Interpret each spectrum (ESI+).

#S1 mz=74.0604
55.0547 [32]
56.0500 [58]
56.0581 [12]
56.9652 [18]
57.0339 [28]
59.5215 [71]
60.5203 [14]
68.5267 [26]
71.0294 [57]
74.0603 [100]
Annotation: Composition C3H8NO+; not identified further. May be an in-source fragment. Elutes at 46 s.

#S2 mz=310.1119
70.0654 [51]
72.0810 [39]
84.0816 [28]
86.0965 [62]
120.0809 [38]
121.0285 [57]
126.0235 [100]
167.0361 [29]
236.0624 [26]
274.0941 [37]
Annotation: Likely formula C11H19NO9 ([M+H]+, ion C11H20NO9+). Confidence 0.86. Elutes at 56 s.
Peak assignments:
  70.0654 C4H8N+
  72.0810 C4H10N+
  84.0816 C5H10N+
  86.0965 C5H12N+
  120.0809 C8H10N+ loss of C3H10O9
  121.0285 C7H5O2+ loss of C4H15NO7
  274.0941 C11H16NO7+ loss of 2 H2O
Ranked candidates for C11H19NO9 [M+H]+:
  N-acetylneuraminate, CC(=O)NC1C(O)CC(O)(C(=O)O)OC1C(O)C(O)CO 30%
  Aceneuramic acid, CC(=O)NC(C(O)CC(=O)C(=O)O)C(O)C(O)C(O)CO 22%
  CC(=O)NC(C(O)C(O)CO)C1OC(O)(C(=O)O)CC1O 14%
  CC(=O)NC1C(O)CC2(OC1C(O)C(O)CO)OC2(O)O 5%
  CC(=O)NC1C(O)CC(O)(C(=O)O)OC(C(O)CO)C1O 4%
  other 25%

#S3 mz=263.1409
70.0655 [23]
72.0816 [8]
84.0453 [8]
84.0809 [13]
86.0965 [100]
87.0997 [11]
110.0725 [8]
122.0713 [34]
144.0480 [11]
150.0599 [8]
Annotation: Tentatively H-Ile-Met-OH, CCC(C)C(N)C(=O)NC(CCSC)C(=O)O or a related isomer (C11H22N2O3S, [M+H]+). Likely class: Carboxylic acids and derivatives. Confidence 0.66. Elutes at 61 s.
Peak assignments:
  70.0655 C4H8N+ loss of C7H15NO3S
  72.0816 C4H10N+ loss of C7H13NO3S
  84.0453 C4H6NO+ loss of C7H17NO2S
  84.0809 C5H10N+ loss of C6H13NO3S
  86.0965 C5H12N+ loss of C6H11NO3S
  144.0480 C6H10NOS+ loss of C5H13NO2

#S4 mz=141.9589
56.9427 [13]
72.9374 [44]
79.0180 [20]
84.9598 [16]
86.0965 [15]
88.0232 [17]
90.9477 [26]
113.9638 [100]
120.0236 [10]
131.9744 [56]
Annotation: Likely inorganic or metal-containing ion. Confidence 0.80. Elutes at 49 s.

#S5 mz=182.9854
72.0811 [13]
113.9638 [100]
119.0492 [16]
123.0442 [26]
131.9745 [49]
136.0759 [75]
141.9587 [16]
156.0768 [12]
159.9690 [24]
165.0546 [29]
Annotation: Probably not a sample metabolite as such: iron adduct ion, FeC5H7N2O2+. Confidence 0.77. Elutes at 51 s.

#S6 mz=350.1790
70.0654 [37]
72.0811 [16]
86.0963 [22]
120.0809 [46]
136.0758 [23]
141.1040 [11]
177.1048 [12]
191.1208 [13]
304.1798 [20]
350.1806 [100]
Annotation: Fragments with one fitting formula: 120.0809 C8H10N+, 86.0963 C5H12N+, 72.0811 C4H10N+, 70.0654 C4H8N+. Possible markers: 120.0809 (phenylalanine immonium), 86.0963 (leucine or isoleucine immonium), 70.0654 (proline immonium). No confident formula. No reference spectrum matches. Elutes at 53 s.

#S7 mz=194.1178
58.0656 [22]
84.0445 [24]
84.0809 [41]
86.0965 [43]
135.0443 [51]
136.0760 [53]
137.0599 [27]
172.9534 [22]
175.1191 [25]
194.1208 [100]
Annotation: Mass differences fit C3H9N to 135.0443. Fragments with one fitting formula: 86.0965 C5H12N+, 84.0809 C5H10N+, 84.0445 C4H6NO+, 58.0656 C3H8N+. Possible markers: 86.0965 (leucine or isoleucine immonium), 84.0809 (lysine or pipecolate immonium), 84.0445 (glutamate or glutamine fragment). Tentative formulas, best first: C11H16NO2+ (score 0.30, explains 73%). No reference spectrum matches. Elutes at 47 s.

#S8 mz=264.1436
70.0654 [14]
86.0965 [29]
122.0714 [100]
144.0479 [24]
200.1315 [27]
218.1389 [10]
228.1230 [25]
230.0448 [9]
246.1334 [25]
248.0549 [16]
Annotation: Ion formula probably C11H22NO6+. Confidence 0.89. Elutes at 51 s.
Peak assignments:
  70.0654 C4H8N+ loss of C7H14O6
  86.0965 C5H12N+ loss of C6H10O6
  218.1389 C10H20NO4+ loss of CH2O2
  228.1230 C11H18NO4+ loss of 2 H2O
  246.1334 C11H20NO5+ loss of H2O

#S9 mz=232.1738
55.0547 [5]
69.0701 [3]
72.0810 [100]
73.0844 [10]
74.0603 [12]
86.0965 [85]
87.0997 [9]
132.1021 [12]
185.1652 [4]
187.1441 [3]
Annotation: Likely formula C11H22N2O3 ([M+H]+, ion C11H23N2O3+). Likely class: Carboxylic acids and derivatives. The selected precursor is its M+1 isotope peak. Confidence 0.93. Elutes at 54 s.

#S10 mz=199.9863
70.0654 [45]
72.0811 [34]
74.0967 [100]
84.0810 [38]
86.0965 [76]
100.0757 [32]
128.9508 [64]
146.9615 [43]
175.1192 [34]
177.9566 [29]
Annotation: Likely inorganic or metal-containing ion. A better scan would help confirm this. Confidence 0.68. Elutes at 58 s.

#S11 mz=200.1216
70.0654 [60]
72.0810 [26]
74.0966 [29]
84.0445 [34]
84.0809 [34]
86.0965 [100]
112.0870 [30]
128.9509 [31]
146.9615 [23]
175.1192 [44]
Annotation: Fragments with one fitting formula: 86.0965 C5H12N+, 84.0809 C5H10N+, 74.0966 C4H12N+, 72.0810 C4H10N+, 70.0654 C4H8N+. Possible markers: 86.0965 (leucine or isoleucine immonium), 84.0809 (lysine or pipecolate immonium), 70.0654 (proline immonium). No confident formula. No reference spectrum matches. Elutes at 47 s.

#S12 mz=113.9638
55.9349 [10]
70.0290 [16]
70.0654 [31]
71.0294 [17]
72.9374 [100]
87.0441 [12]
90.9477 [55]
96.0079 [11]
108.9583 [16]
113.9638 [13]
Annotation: Probably not a sample metabolite as such: iron adduct ion, FeC2H4NO+. Confidence 0.97. Elutes at 44 s.

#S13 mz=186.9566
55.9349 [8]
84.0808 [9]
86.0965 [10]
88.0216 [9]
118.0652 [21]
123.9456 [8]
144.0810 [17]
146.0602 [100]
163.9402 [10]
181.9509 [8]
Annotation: Probably not a sample metabolite as such: iron adduct ion, FeC4H5NO4+. Confidence 0.97. Elutes at 57 s.

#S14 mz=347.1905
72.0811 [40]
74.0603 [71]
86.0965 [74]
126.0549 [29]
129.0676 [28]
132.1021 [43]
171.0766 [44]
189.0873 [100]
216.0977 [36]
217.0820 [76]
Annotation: Likely formula C14H26N4O6 ([M+H]+, ion C14H27N4O6+). Confidence 0.85. Elutes at 57 s.
Peak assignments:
  72.0811 C4H10N+
  74.0603 C3H8NO+
  86.0965 C5H12N+
  126.0549 C6H8NO2+
  132.1021 C6H14NO2+
  171.0766 C7H11N2O3+ loss of C7H16N2O3
  189.0873 C7H13N2O4+ loss of C7H14N2O2
  216.0977 C8H14N3O4+ loss of C6H13NO2
  217.0820 C8H13N2O5+ loss of C6H14N2O

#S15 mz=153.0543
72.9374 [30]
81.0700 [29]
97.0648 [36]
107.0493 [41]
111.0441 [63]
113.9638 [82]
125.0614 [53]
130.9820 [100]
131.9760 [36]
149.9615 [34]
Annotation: Mass differences fit C2H2O to 111.0441, CH2O2 to 107.0493. Fragments with one fitting formula: 81.0700 C6H9+. No confident formula. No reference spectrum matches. Elutes at 62 s.

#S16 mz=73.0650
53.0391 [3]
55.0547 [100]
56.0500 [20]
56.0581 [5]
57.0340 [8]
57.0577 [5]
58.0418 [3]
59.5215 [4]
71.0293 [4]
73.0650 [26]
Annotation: Likely formula C4H8O ([M+H]+, ion C4H9O+). Confidence 0.99. Elutes at 60 s.
Peak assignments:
  55.0547 C4H7+ loss of H2O
  57.0340 C3H5O+ loss of CH4
  73.0650 C4H9O+ (precursor)
Ranked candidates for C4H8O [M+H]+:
  2-methylpropanal, CC(C)C=O 39%
  Butanone, CCC(C)=O 11%
  other 50%

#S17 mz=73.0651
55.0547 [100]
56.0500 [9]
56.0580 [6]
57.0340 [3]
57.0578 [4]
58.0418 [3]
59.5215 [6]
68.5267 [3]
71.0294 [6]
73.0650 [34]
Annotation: Likely formula C4H8O ([M+H]+, ion C4H9O+). Confidence 0.99. Elutes at 49 s.
Peak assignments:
  55.0547 C4H7+ loss of H2O
  73.0650 C4H9O+ (precursor)
Ranked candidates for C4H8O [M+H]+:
  2-methylpropanal, CC(C)C=O 39%
  Butanone, CCC(C)=O 11%
  other 50%

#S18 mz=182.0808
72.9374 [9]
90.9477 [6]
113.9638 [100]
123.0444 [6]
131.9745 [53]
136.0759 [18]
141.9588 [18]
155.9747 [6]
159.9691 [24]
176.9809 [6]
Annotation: Composition C9H12NO3+; not identified further. A better scan would help confirm this. Much of the strong signal is not assigned to this ion. Elutes at 62 s.

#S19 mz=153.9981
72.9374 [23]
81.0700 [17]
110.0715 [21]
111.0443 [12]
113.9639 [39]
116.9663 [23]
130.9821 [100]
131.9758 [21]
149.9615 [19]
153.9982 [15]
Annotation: Likely inorganic or metal-containing ion. Confidence 0.80. Elutes at 45 s.

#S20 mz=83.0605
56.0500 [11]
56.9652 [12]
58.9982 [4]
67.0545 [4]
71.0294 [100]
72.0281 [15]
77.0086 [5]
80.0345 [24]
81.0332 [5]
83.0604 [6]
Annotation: Composition C4H7N2+; not identified further. May be an in-source fragment. Much of the strong signal is not assigned to this ion. Elutes at 49 s.

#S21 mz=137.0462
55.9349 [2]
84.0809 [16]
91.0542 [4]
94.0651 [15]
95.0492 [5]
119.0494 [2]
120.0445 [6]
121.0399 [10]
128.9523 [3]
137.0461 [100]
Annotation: Likely formula C5H4N4O ([M+H]+, ion C5H5N4O+). Elutes at 46 s.

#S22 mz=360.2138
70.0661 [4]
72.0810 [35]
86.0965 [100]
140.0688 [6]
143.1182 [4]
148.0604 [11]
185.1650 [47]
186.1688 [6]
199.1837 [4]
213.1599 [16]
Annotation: Tentatively Leu-Val-Glu, CC(C)CC(N)C(=O)NC(C(=O)NC(CCC(=O)O)C(=O)O)C(C)C or a related isomer (C16H29N3O6, [M+H]+). Confidence 0.51. Elutes at 50 s.
Peak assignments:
  70.0661 C4H8N+
  72.0810 C4H10N+
  86.0965 C5H12N+
  143.1182 C7H15N2O+
  148.0604 C5H10NO4+
  185.1650 C10H21N2O+ loss of C6H9NO5
  213.1599 C11H21N2O2+ loss of C5H9NO4
Ranked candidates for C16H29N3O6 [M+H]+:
  Leu-Val-Glu, CC(C)CC(N)C(=O)NC(C(=O)NC(CCC(=O)O)C(=O)O)C(C)C 8%
  Val-Leu-Glu, CC(C)CC(NC(=O)C(N)C(C)C)C(=O)NC(CCC(=O)O)C(=O)O 6%
  other 86%

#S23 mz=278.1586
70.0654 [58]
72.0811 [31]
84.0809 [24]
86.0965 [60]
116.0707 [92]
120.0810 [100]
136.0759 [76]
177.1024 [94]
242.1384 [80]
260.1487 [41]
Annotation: Ion formula probably C12H24NO6+. A better scan would help confirm this. Confidence 0.72. Elutes at 62 s.
Peak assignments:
  70.0654 C4H8N+
  72.0811 C4H10N+
  84.0809 C5H10N+ loss of C7H14O6
  86.0965 C5H12N+ loss of C7H12O6
  116.0707 C5H10NO2+ loss of C7H14O4
  120.0810 C8H10N+ loss of C4H14O6
  136.0759 C8H10NO+ loss of C4H14O5
  242.1384 C12H20NO4+ loss of 2 H2O
  260.1487 C12H22NO5+ loss of H2O

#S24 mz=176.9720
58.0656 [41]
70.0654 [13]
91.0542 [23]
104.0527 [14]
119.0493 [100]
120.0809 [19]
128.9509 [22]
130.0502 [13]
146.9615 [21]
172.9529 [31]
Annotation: Likely inorganic or metal-containing ion. A better scan would help confirm this. Confidence 0.78. Elutes at 59 s.

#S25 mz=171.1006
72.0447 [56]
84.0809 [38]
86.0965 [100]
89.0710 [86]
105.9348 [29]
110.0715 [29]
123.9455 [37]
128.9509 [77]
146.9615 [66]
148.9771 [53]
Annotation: No confident formula. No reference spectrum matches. Elutes at 44 s.

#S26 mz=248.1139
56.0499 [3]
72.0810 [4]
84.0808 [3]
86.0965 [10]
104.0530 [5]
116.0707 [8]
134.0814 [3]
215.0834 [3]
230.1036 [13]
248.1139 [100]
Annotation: Likely formula C11H13N5O2 ([M+H]+, ion C11H14N5O2+). Confidence 0.74. Elutes at 59 s.
Peak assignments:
  56.0499 C3H6N+ loss of C8H8N4O2
  72.0810 C4H10N+ loss of C7H4N4O2
  84.0808 C5H10N+ loss of C6H4N4O2
  116.0707 C5H10NO2+ loss of C6H4N4
  230.1036 C11H12N5O+ loss of H2O
  248.1139 C11H14N5O2+ (precursor)

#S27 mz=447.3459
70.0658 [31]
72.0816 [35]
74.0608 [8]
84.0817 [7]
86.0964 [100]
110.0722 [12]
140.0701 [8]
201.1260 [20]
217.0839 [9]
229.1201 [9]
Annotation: Fragments with one fitting formula: 86.0964 C5H12N+, 84.0817 C5H10N+, 74.0608 C3H8NO+, 72.0816 C4H10N+, 70.0658 C4H8N+. Possible markers: 86.0964 (leucine or isoleucine immonium), 70.0658 (proline immonium). No confident formula. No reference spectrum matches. Elutes at 55 s.

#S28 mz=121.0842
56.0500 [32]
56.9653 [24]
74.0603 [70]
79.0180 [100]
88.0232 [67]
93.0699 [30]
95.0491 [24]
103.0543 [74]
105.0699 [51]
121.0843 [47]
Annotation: Ion formula probably C8H10N+. The selected precursor is its M+1 isotope peak. Elutes at 47 s.

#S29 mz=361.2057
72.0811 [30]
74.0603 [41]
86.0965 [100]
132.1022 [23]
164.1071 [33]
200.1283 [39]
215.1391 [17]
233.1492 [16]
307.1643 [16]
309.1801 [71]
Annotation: Ion formula probably C15H29N4O6+. A better scan would help confirm this. Confidence 0.67. Elutes at 61 s.
Peak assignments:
  72.0811 C4H10N+
  74.0603 C3H8NO+
  86.0965 C5H12N+
  132.1022 C6H14NO2+
  164.1071 C10H14NO+ loss of C5H15N3O5
  200.1283 C10H18NO3+ loss of C5H11N3O3
  215.1391 C10H19N2O3+ loss of C5H10N2O3
  233.1492 C10H21N2O4+ loss of C5H8N2O2

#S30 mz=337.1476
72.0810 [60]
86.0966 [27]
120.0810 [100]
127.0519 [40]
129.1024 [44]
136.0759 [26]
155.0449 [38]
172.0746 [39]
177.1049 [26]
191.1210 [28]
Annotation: Likely formula C15H20N4O5 ([M+H]+, ion C15H21N4O5+). Confidence 0.81. Elutes at 60 s.
Peak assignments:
  72.0810 C4H10N+
  86.0966 C5H12N+
  120.0810 C8H10N+
  129.1024 C6H13N2O+
  136.0759 C8H10NO+
  155.0449 C6H7N2O3+ loss of C9H14N2O2
Ranked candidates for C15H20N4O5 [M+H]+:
  Gly-Asn-Phe, NCC(=O)NC(CC(N)=O)C(=O)NC(Cc1ccccc1)C(=O)O 26%
  Asn-Gly-Phe, NC(=O)CC(N)C(=O)NCC(=O)NC(Cc1ccccc1)C(=O)O 7%
  other 67%

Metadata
Source: Mus musculus
MS platform: Q-Exactive
Preparation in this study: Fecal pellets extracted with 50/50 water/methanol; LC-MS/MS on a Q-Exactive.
Sample metadata: treatment: intermittent hypoxia (IHH); extract: 50/50 water/methanol; setting: In chamber; medium: high-fat diet; dose: 4 weeks; genotype: LDLR knockout; time: collection 5; latitude and longitude as deposited: 32.84 N, 117.26 W; material: feces; cage: 10
Title: Mouse Fecal Metabolites
Tags: Mouse, Fecal, Feces
